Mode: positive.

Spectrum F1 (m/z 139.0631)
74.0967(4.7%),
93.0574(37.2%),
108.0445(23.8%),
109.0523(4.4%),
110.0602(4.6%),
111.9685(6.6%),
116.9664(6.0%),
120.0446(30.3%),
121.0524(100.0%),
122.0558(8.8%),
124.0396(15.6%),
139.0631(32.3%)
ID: Precursor loses H2O to 121.0524, CH2O2 to 93.0574. By mass alone: 124.0396 C6H6NO2+, 108.0445 C6H6NO+. It comes off at 158 s.

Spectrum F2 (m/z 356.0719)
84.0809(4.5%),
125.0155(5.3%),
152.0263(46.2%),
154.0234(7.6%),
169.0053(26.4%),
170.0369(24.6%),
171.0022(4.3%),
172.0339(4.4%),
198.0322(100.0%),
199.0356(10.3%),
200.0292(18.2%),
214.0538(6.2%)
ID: Ion C16H19ClNO4S+, likely [M+H]+ of C16H18ClNO4S; structure open. Class: Carboxylic acids and derivatives. It comes off at 161 s.

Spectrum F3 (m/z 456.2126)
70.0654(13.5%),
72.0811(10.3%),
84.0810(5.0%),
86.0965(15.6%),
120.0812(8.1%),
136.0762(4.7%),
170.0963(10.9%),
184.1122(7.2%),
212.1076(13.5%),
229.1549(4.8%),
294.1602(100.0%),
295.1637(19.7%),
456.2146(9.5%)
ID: Candidate ion formulas, none certain: C24H30N3O6+ (90% of fragment height). The first would be C24H29N3O6 as [M+H]+. Precursor loses C6H10O5 to 294.1602. By mass alone: 170.0963 C12H12N+, 120.0812 C8H10N+, 86.0965 C5H12N+, 72.0811 C4H10N+, 70.0654 C4H8N+. It comes off at 163 s.

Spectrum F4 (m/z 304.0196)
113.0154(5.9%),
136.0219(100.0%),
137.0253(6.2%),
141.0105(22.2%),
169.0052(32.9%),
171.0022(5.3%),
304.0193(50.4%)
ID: Ion formula probably C15H11ClNO2S+. It comes off at 163 s.
Structure candidates for C15H11ClNO2S [M]+, most likely first: O=C(O)C(c1ccccc1Cl)[n+]1ccc2sccc2c1, p=14%; none of these, p=86%

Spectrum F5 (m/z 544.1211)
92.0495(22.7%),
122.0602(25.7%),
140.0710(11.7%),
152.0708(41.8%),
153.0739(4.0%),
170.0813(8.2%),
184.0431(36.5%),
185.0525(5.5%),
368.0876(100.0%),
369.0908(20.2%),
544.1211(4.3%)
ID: Candidate ion formulas, none certain: C25H26N3O7S2+ (96% of fragment height). By mass alone: 170.0813 C8H12NO3+, 152.0708 C8H10NO2+, 140.0710 C7H10NO2+, 122.0602 C7H8NO+, 92.0495 C6H6N+. It comes off at 167 s.

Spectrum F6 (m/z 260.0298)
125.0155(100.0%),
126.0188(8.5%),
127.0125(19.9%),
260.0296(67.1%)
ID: Candidate ion formulas, none certain: C14H11ClNS+ (49% of fragment height). The first would be C14H10ClNS as [M+H]+. It comes off at 168 s.

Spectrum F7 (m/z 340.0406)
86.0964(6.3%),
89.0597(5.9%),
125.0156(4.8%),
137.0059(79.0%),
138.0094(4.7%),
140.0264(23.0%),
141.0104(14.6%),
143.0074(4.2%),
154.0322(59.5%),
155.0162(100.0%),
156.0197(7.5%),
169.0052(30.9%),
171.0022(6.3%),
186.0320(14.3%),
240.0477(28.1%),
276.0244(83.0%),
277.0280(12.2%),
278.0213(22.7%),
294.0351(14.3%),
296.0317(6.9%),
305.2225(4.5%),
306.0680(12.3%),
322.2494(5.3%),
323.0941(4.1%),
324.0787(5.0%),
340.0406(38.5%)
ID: Ion formula probably C15H15ClNO4S+. It comes off at 171 s.

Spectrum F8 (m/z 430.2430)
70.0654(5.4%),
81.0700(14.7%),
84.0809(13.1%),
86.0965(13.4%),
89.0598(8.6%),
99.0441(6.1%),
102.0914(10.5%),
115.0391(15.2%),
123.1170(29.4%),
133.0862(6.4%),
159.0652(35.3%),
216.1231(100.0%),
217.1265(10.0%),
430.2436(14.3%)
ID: [M+H]+ of C21H35NO8, probably COC(=O)CCC(=O)OCCN1C(C)(C)CC(OC(=O)CCC(=O)OC)CC1(C)C. It comes off at 172 s.
Structure candidates for C21H35NO8 [M+H]+, most likely first: COC(=O)CCC(=O)OCCN1C(C)(C)CC(OC(=O)CCC(=O)OC)CC1(C)C, p=76%; none of these, p=24%

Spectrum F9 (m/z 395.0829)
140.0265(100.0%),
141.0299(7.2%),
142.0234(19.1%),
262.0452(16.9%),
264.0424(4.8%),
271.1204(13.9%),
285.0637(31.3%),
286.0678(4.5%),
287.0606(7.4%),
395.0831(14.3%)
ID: Ion C18H20ClN2O4S+, likely [M+H]+ of C18H19ClN2O4S; structure open. It comes off at 175 s.
Structure candidates for C18H19ClN2O4S [M+H]+, most likely first: O=C(O)C(CO)NC(=O)C(c1ccccc1Cl)N1CCc2sccc2C1 (in silico), p=20%; none of these, p=80%

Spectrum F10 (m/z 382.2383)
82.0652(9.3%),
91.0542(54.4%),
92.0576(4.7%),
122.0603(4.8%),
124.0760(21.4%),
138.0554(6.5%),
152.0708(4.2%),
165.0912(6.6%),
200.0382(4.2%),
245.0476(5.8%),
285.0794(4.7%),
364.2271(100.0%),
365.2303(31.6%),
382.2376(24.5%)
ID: Ion C24H32NO3+, likely [M+H]+ of C24H31NO3; structure open. Class: Piperidines. It comes off at 191 s.
Structure candidates for C24H31NO3 [M+H]+, most likely first: COc1cc2c(cc1OC)C(O)C(CC1CCN(Cc3ccccc3)CC1)C2, p=40%; none of these, p=60%

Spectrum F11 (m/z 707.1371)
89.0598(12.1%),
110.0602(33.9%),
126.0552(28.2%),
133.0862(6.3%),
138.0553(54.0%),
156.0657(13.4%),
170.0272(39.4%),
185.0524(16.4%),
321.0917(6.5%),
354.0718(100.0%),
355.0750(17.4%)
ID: [2M+H]+ of C15H13F2N3O3S; best candidate, uncertain: 4'-O-Demethyl pantoprazole sulfide, COc1c(CSc2nc3ccc(OC(F)F)cc3[nH]2)[nH]ccc1=O. This ion alone may not settle the call. It comes off at 195 s.

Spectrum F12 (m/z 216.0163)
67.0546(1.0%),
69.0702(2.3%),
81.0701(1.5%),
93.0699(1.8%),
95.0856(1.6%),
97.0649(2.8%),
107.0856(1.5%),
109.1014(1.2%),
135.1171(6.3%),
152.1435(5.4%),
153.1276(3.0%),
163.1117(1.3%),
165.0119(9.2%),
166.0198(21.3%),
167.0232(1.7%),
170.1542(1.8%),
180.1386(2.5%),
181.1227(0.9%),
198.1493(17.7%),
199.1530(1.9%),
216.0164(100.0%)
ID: No confident match or formula. It comes off at 196 s.

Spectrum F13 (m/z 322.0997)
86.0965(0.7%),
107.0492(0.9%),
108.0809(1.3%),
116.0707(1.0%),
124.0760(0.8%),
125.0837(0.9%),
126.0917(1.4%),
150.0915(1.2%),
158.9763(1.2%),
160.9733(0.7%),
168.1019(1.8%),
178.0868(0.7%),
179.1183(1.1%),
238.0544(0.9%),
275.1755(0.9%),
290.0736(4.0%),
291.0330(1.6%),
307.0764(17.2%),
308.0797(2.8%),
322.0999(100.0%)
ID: Candidate ion formulas, none certain: C19H17NO2P+ (73% of fragment height). Precursor loses CH4O to 290.0736. By mass alone: 126.0917 C7H12NO+, 116.0707 C5H10NO2+, 108.0809 C7H10N+, 107.0492 C7H7O+. It comes off at 202 s.

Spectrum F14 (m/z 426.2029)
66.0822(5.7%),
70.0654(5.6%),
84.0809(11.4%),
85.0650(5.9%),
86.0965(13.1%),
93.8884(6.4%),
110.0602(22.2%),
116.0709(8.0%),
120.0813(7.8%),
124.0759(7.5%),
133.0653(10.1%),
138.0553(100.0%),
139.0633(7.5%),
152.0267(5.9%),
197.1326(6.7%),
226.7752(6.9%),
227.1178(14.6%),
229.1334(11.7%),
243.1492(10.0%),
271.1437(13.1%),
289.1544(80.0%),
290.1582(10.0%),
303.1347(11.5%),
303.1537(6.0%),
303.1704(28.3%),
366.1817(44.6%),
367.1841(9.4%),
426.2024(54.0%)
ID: Ion formula probably C23H28N3O5+. It comes off at 204 s.

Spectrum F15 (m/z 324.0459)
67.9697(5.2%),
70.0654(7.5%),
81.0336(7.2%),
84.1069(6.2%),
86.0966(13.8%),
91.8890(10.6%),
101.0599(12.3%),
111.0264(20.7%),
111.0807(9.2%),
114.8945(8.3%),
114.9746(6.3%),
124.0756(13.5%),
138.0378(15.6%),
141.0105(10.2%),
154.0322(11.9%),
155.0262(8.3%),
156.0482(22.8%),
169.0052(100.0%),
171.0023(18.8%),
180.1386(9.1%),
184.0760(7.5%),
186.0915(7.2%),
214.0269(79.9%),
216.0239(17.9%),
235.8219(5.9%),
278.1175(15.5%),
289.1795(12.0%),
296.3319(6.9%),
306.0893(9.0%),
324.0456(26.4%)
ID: Ion formula probably C15H15ClNO3S+. It comes off at 207 s.

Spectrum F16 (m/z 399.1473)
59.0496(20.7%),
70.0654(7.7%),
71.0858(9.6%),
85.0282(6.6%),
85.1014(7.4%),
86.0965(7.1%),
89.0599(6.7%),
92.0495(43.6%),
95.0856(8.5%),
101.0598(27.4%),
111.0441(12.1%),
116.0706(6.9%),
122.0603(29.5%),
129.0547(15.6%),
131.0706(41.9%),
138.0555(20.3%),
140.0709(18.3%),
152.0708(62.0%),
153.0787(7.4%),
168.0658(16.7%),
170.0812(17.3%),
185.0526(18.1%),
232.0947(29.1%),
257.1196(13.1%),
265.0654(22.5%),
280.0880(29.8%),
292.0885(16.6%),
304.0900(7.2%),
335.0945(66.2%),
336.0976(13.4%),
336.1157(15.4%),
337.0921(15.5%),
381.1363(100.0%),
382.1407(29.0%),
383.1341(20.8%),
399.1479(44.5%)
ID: Ion formula probably C22H24ClN2O3+. It comes off at 213 s.
